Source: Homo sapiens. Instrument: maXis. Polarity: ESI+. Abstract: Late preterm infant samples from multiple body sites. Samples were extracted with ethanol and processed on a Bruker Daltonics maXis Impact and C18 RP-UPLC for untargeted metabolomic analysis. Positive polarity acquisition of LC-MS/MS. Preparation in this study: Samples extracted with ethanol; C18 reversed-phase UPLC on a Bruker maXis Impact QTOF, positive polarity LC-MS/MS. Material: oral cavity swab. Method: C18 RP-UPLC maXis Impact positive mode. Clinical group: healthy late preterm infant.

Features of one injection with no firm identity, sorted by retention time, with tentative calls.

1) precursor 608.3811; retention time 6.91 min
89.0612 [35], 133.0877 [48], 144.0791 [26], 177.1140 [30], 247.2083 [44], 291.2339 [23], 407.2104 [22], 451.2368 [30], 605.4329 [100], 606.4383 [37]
Ion formula probably C26H58NO14+. This scan alone may not settle the call.

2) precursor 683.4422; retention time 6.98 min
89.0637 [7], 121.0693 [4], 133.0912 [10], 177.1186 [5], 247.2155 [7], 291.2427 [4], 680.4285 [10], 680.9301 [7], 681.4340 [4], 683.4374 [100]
Ion formula probably C35H64NaO11+. This scan alone may not settle the call.

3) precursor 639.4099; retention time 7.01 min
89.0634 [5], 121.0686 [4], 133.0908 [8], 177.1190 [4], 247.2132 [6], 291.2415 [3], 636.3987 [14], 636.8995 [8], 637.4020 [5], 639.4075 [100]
Ion formula probably C33H60NaO10+. This scan alone may not settle the call.

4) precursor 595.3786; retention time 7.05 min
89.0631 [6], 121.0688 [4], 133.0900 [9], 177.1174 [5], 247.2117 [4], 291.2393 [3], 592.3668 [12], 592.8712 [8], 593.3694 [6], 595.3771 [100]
Ion formula probably C31H56NaO9+. This scan alone may not settle the call.

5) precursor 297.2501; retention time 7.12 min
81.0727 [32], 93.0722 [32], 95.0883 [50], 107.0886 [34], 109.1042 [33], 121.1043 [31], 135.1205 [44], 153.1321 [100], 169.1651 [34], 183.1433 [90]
No confident match or formula.

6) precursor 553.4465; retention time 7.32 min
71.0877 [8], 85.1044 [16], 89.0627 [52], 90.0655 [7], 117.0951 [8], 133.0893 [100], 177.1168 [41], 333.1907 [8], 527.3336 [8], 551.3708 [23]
Ion formula probably C28H61N2O8+. This ion alone may not settle the call. Much of the strong signal is not assigned to this ion.

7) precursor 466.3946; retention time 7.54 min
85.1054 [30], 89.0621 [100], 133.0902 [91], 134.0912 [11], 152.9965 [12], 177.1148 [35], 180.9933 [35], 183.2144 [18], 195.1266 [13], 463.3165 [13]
No annotation.

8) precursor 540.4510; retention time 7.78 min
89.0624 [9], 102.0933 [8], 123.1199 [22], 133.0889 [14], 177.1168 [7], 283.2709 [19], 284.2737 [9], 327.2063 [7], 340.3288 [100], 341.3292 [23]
Ion formula probably C28H62NO8+. This scan alone may not settle the call.

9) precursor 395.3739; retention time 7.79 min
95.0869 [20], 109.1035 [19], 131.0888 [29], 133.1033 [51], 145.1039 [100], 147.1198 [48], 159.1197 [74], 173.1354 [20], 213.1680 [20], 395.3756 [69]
Small ions: 95.0869 C7H11+.

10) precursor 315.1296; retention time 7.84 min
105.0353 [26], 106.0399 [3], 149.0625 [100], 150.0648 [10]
Candidate ion formulas, none certain: C16H19N4OS+ (score 0.15, explains 100%).

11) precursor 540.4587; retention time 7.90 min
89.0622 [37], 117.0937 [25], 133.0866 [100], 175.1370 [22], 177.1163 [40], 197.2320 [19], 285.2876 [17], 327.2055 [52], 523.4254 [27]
Ion formula probably C32H62NO5+. This scan alone may not settle the call.

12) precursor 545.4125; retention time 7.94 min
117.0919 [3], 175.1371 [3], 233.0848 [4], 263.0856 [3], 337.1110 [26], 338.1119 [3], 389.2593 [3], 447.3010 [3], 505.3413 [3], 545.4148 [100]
Ion formula probably C32H58NaO5+. This ion alone may not settle the call.

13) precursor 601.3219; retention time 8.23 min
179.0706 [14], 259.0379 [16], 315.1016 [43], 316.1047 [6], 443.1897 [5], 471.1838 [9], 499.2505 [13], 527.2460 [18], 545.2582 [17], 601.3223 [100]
Precursor loses C4H8 to 545.2582. Candidate ion formulas, none certain: C30H49O12+ (score 0.25, explains 97%).

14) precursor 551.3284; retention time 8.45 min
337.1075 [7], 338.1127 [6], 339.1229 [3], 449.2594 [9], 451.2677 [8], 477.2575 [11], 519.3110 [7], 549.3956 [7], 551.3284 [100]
Ion C33H44FN2O4+, likely [M+H]+ of C33H43FN2O4; structure open. This scan alone may not settle the call. Estimated probability 0.71.
Chance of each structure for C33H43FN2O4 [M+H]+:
Cc1nc2c(cc(C3CCC(C)(C)CC3)n2C)c(-c2cc(F)c3c(c2C)CCCO3)c1C(OC(C)(C)C)C(=O)O, p=0.27
none of these, p=0.73
Fragment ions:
551.3284 C33H44FN2O4+ precursor
477.2575 C29H34FN2O3+ (C4H10O lost)
451.2677 C31H35N2O+ (C2H9FO3 lost)

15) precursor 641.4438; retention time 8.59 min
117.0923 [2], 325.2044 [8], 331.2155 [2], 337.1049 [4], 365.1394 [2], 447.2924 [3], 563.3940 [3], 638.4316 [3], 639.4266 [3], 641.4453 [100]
Precursor loses C6H6 to 563.3940. Small ions: 117.0923 C6H13O2+.

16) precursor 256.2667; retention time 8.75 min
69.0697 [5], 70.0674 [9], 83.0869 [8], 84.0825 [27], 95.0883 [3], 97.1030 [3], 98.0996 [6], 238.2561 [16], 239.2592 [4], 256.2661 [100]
Precursor loses H2O to 238.2561. Small ions: 83.0869 C6H11+.

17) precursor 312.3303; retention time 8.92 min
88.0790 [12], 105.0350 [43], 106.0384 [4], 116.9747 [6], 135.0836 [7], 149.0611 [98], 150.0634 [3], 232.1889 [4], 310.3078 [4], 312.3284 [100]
Ion formula probably C20H42NO+. This scan alone may not settle the call. Much of the strong signal is not assigned to this ion.

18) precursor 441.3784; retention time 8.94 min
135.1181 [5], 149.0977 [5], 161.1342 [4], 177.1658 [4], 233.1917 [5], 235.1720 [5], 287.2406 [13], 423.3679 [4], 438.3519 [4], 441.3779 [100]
Precursor loses H2O to 423.3679.

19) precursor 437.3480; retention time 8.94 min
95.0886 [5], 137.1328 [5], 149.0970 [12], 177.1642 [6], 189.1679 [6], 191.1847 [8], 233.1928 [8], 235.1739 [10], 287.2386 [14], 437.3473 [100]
Small ions: 137.1328 C10H17+.

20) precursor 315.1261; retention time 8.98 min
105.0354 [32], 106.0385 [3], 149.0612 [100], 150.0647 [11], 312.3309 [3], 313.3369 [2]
Ion formula probably C18H19O5+. This scan alone may not settle the call. Much of the strong signal is not assigned to this ion.

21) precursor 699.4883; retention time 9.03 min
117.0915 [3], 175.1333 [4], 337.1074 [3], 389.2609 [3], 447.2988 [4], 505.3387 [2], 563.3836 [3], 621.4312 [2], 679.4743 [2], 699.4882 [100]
Ion formula probably C39H72O8P+. This ion alone may not settle the call.

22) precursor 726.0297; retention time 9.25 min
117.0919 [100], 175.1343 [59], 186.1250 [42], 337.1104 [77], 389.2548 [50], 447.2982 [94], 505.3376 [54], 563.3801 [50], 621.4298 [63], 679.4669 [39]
No annotation.

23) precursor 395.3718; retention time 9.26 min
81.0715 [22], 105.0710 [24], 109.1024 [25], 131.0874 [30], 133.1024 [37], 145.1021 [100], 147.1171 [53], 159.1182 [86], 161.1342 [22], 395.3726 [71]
Small ions: 109.1024 C8H13+.

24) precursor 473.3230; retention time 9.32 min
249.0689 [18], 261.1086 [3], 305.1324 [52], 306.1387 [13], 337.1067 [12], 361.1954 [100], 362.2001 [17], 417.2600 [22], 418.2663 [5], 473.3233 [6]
Precursor loses C4H8 to 417.2600. Candidate ion formulas, none certain: C24H45N2O7+ (score 0.12, explains 88%).

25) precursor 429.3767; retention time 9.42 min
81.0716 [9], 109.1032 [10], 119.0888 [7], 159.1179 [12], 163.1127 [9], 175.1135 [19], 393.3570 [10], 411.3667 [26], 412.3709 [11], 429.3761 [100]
The ion is C29H49O2+. This scan alone may not settle the call.

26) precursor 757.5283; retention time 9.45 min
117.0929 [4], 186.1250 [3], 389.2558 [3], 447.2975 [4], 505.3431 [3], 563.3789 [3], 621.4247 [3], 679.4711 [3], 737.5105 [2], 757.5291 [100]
Ion formula probably C42H75N2NaO6P+. This ion alone may not settle the call. Estimated probability 0.87.
Fragment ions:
757.5291 C42H75N2NaO6P+ precursor
679.4711 C36H69N2NaO6P+ (C6H6 lost)

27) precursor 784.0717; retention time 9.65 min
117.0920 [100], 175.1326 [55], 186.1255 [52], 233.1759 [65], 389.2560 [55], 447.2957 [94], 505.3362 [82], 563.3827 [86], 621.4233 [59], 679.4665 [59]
Small ions: 117.0920 C6H13O2+.

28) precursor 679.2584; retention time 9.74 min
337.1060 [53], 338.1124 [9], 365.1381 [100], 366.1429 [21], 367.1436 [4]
Candidate ion formulas, none certain: C33H43O15+ (score 0.41, explains 100%); C31H44NaO15+ (score 0.11, explains 100%).

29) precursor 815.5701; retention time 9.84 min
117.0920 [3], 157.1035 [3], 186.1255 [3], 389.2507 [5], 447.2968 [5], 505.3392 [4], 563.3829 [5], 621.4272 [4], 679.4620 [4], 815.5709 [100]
No annotation.

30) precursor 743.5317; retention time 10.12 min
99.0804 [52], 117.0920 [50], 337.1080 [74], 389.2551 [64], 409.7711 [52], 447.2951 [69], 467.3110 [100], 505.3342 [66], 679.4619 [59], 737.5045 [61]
Small ions: 117.0920 C6H13O2+.

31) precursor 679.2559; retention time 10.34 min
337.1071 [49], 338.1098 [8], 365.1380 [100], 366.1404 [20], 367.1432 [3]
Candidate ion formulas, none certain: C33H43O15+ (score 0.19, explains 96%); C31H44NaO15+ (score 0.09, explains 96%); C40H39O10+ (score 0.09, explains 96%).

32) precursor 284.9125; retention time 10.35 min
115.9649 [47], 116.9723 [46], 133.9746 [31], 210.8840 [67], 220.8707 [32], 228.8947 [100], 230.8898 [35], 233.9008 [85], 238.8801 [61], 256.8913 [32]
Likely inorganic or metal-containing ion. Estimated probability 0.80.

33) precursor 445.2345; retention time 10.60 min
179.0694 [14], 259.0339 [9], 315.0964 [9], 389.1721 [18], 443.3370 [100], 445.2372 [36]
Ion formula probably C20H39NaO7P+. Much of the strong signal is not assigned to this ion.

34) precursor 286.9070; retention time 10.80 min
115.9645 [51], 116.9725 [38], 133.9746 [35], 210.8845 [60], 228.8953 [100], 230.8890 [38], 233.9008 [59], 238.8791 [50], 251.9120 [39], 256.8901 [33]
Likely inorganic or metal-containing ion. Estimated probability 0.80.
